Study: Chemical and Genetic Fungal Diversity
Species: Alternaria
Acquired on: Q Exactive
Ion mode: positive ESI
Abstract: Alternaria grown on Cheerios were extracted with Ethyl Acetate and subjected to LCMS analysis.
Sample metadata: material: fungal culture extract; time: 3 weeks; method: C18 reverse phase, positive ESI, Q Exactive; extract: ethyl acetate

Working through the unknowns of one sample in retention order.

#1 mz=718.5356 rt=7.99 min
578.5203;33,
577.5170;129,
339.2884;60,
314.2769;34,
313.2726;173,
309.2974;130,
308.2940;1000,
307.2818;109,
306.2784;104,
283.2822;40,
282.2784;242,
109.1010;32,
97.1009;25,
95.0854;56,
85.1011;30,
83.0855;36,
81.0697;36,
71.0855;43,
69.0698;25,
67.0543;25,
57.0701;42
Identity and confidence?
Likely formula C39H76NO8P ([M+H]+, ion C39H77NO8P+). (p = 0.85).
Peak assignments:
57.0701: C4H9+
71.0855: C5H11+
95.0854: C7H11+
282.2784: C18H36NO+
306.2784: C20H36NO+
308.2940: C20H38NO+
313.2726: C19H37O3+
339.2884: C21H39O3+
577.5170: C37H69O4+

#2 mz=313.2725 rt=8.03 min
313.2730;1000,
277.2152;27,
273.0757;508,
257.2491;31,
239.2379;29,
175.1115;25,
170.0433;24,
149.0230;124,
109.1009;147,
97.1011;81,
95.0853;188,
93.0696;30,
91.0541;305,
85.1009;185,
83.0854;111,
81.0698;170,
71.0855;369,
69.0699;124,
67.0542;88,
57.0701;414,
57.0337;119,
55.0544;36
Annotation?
The ion is C19H37O3+. (p = 1.00).
Peak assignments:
55.0544: C4H7+
57.0337: C3H5O+
57.0701: C4H9+
67.0542: C5H7+
69.0699: C5H9+
71.0855: C5H11+
81.0698: C6H9+
83.0854: C6H11+
85.1009: C6H13+
91.0541: C7H7+
93.0696: C7H9+
95.0853: C7H11+
97.1011: C7H13+
109.1009: C8H13+
313.2730: precursor

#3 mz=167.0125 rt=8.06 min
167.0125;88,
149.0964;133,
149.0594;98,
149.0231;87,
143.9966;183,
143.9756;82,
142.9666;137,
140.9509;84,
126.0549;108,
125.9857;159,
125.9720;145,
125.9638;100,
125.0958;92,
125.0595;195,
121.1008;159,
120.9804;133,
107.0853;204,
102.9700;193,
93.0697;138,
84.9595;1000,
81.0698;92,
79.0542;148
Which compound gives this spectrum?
Likely inorganic or metal-containing ion. This scan alone may not settle the call. (p = 0.78)

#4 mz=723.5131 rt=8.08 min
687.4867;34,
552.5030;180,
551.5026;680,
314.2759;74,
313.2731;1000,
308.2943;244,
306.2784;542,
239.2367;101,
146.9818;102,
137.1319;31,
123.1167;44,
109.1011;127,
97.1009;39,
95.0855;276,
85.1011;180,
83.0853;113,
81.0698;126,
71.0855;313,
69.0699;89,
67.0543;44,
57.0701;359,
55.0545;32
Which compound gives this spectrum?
Best ion formula, uncertain: C38H76O10P+.
Peak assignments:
57.0701: C4H9+
67.0543: C5H7+
69.0699: C5H9+
71.0855: C5H11+
81.0698: C6H9+
83.0853: C6H11+
85.1011: C6H13+
95.0855: C7H11+
109.1011: C8H13+
123.1167: C9H15+
239.2367: C16H31O+
313.2731: C19H37O3+
551.5026: C35H67O4+

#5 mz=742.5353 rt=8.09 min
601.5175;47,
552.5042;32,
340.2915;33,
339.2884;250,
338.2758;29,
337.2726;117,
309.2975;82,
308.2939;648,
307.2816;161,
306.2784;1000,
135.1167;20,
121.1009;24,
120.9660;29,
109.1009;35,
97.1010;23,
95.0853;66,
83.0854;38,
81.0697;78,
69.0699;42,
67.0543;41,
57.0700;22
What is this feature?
[M+H]+ of C41H76NO8P; a weak lead is LNAPE 18:1/N-18:2, CCCCCC=CCC=CCCCCCCCC(=O)NCCOP(=O)(O)OCC(O)COC(=O)CCCCCCCC=CCCCCCCCC or something close to it. (p = 0.56).
Peak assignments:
67.0543: C5H7+
69.0699: C5H9+
81.0697: C6H9+
95.0853: C7H11+
306.2784: C20H36NO+
308.2939: C20H38NO+
337.2726: C21H37O3+
339.2884: C21H39O3+
601.5175: C39H69O4+
Candidates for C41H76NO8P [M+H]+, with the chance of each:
LNAPE 18:1/N-18:2, CCCCCC=CCC=CCCCCCCCC(=O)NCCOP(=O)(O)OCC(O)COC(=O)CCCCCCCC=CCCCCCCCC 0.56
other 0.44

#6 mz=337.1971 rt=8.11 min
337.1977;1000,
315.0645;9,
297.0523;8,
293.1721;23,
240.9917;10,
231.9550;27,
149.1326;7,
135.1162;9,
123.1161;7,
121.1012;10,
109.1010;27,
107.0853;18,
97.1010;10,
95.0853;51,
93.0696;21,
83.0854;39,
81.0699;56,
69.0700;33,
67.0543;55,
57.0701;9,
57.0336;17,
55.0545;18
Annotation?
Low-mass fragments fit 149.1326 C11H17+, 135.1162 C10H15+, 123.1161 C9H15+, 121.1012 C9H13+, 109.1010 C8H13+, 107.0853 C8H11+, 97.1010 C7H13+, 95.0853 C7H11+, 93.0696 C7H9+, 83.0854 C6H11+, 81.0699 C6H9+, 69.0700 C5H9+, 67.0543 C5H7+, 57.0701 C4H9+, 57.0336 C3H5O+, 55.0545 C4H7+.

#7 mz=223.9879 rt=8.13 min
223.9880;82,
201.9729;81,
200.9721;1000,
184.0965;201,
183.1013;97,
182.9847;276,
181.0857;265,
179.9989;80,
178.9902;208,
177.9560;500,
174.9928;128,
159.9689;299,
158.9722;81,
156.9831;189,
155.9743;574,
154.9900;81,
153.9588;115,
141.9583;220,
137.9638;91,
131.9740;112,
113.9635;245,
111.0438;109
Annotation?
Likely inorganic or metal-containing ion. (p = 0.80)

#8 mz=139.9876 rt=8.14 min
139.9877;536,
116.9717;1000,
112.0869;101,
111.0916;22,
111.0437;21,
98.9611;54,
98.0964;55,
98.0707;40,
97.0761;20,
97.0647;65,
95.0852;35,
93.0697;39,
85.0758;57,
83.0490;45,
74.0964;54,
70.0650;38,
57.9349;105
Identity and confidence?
No confident match or formula.

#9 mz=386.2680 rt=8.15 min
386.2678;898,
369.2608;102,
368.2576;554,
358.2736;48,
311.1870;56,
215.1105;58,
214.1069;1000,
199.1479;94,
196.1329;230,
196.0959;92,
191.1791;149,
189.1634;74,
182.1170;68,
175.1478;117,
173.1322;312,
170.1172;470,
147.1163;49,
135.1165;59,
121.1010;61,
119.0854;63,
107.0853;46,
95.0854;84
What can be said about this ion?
Likely formula C24H35NO3 ([M+H]+, ion C24H36NO3+). (p = 0.92).
Peak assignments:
95.0854: C7H11+
107.0853: C8H11+
119.0854: C9H11+
121.1010: C9H13+
135.1165: C10H15+
147.1163: C11H15+
170.1172: C9H16NO2+
173.1322: C13H17+
175.1478: C13H19+
182.1170: C10H16NO2+
189.1634: C14H21+
191.1791: C14H23+
196.0959: C10H14NO3+
196.1329: C11H18NO2+
199.1479: C15H19+
358.2736: C23H36NO2+ (loss of CO)
368.2576: C24H34NO2+ (loss of H2O)
386.2678: precursor

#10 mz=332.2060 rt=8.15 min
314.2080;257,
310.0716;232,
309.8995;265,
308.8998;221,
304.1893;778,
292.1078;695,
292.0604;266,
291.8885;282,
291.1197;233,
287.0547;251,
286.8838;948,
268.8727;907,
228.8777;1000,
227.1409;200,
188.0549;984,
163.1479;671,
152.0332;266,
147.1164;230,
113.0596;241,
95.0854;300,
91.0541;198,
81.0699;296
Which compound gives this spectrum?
Low-mass fragments fit 163.1479 C12H19+, 113.0596 C6H9O2+, 95.0854 C7H11+, 91.0541 C7H7+, 81.0699 C6H9+. Often a marker: 91.0541 (benzyl or tropylium); isomers are possible.

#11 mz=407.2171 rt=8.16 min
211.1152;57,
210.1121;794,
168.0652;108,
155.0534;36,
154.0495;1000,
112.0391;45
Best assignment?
Low-mass fragments fit 168.0652 C8H10NO3+, 154.0495 C7H8NO3+.

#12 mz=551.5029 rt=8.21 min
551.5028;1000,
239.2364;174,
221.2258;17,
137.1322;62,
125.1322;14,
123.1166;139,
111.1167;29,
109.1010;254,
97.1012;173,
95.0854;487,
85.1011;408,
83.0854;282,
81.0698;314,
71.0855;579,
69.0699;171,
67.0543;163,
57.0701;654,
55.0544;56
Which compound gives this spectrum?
Best ion formula, uncertain: C35H67O4+.
Peak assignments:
55.0544: C4H7+
57.0701: C4H9+
67.0543: C5H7+
69.0699: C5H9+
71.0855: C5H11+
81.0698: C6H9+
83.0854: C6H11+
85.1011: C6H13+
95.0854: C7H11+
97.1012: C7H13+
109.1010: C8H13+
111.1167: C8H15+
123.1166: C9H15+
137.1322: C10H17+
239.2364: C16H31O+
551.5028: precursor

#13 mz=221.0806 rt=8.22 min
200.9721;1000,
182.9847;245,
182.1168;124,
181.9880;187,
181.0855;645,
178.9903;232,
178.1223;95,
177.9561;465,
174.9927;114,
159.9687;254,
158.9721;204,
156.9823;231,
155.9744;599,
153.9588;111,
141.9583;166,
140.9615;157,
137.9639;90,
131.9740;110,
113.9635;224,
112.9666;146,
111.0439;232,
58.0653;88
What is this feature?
The ion is C12H13O4+. This scan alone may not settle the call. Some main peaks are unassigned, so the spectrum may be mixed.

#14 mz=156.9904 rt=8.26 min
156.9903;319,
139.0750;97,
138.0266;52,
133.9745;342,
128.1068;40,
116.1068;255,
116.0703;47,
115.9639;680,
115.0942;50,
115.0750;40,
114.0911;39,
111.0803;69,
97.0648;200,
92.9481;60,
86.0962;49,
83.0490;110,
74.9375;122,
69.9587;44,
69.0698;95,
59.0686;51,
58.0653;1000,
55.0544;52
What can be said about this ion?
Not annotated.

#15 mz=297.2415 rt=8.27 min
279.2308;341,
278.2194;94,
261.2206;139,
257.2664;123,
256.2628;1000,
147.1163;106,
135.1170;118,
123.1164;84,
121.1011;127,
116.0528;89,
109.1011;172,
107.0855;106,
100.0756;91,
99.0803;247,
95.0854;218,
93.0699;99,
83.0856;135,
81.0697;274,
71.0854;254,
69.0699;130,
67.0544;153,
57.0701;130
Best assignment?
The ion is C18H33O3+. (p = 1.00).
Peak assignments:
57.0701: C4H9+
67.0544: C5H7+
69.0699: C5H9+
71.0854: C5H11+
81.0697: C6H9+
83.0856: C6H11+
93.0699: C7H9+
95.0854: C7H11+
99.0803: C6H11O+
107.0855: C8H11+
109.1011: C8H13+
121.1011: C9H13+
123.1164: C9H15+
135.1170: C10H15+
147.1163: C11H15+
261.2206: C18H29O+ (loss of 2 H2O)
279.2308: C18H31O2+ (loss of H2O)

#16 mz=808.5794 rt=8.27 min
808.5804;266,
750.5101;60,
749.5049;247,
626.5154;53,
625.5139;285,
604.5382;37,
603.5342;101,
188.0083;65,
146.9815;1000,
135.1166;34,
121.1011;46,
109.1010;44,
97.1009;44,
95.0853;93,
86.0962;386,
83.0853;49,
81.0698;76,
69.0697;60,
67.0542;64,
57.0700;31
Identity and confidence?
Likely formula C44H84NO8P ([M+Na]+, ion C44H84NNaO8P+). (p = 0.71).
Peak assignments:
67.0542: C5H7+
69.0697: C5H9+
81.0698: C6H9+
83.0853: C6H11+
86.0962: C5H12N+
95.0853: C7H11+
97.1009: C7H13+
109.1010: C8H13+
121.1011: C9H13+
146.9815: C2H5NaO4P+
188.0083: C4H8NNaO4P+
603.5342: C39H71O4+
808.5804: precursor

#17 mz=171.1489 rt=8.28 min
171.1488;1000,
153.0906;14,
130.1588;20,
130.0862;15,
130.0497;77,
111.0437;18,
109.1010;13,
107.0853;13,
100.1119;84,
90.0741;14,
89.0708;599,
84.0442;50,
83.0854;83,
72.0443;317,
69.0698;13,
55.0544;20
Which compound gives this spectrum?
Tentatively 3-Cyclohexyl-1,1-dimethylurea, CN(C)C(=O)NC1CCCCC1 (C9H18N2O, [M+H]+). (p = 0.64).
Peak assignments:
72.0443: C3H6NO+ (loss of C6H13N)
83.0854: C6H11+ (loss of C3H8N2O)
84.0442: C4H6NO+ (loss of C5H13N)
89.0708: C3H9N2O+ (loss of C6H10)
100.1119: C6H14N+ (loss of C3H5NO)
171.1488: precursor
Candidates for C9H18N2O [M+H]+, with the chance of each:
3-Cyclohexyl-1,1-dimethylurea, CN(C)C(=O)NC1CCCCC1 0.64
other 0.36

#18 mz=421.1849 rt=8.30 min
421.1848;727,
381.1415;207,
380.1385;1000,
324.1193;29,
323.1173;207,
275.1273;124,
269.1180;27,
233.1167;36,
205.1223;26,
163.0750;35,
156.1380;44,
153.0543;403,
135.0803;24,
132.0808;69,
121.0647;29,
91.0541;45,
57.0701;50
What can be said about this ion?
Likely formula C22H28O8 ([M+H]+, ion C22H29O8+). Some main peaks are unassigned, so the spectrum may be mixed.

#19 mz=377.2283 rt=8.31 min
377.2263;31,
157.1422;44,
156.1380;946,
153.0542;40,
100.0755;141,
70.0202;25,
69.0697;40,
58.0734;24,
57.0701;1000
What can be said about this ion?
Low-mass fragments fit 156.1380 C9H18NO+, 100.0755 C5H10NO+, 57.0701 C4H9+. Candidate ion formulas, none certain: C17H33N2O7+ (85% of fragment height).

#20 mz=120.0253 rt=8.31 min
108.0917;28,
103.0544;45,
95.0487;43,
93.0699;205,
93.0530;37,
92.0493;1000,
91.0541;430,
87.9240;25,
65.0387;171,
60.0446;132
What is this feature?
No confident match or formula.

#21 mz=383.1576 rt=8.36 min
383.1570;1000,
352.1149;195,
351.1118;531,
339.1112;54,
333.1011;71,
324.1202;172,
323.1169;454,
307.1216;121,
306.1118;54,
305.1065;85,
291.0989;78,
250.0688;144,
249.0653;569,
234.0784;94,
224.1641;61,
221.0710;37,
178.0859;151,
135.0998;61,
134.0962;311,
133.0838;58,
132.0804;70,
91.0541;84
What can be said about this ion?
Low-mass fragments fit 134.0962 C9H12N+, 132.0804 C9H10N+, 91.0541 C7H7+.

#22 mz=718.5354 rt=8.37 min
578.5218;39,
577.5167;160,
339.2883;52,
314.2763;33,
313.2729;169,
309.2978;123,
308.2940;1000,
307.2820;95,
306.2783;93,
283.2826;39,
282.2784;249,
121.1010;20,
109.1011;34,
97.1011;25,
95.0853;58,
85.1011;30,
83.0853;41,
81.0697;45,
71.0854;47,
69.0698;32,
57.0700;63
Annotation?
Likely formula C39H76NO8P ([M+H]+, ion C39H77NO8P+). Likely class: Glycerophospholipids. (p = 0.85).
Peak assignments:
57.0700: C4H9+
71.0854: C5H11+
81.0697: C6H9+
83.0853: C6H11+
95.0853: C7H11+
282.2784: C18H36NO+
306.2783: C20H36NO+
308.2940: C20H38NO+
313.2729: C19H37O3+
339.2883: C21H39O3+
577.5167: C37H69O4+
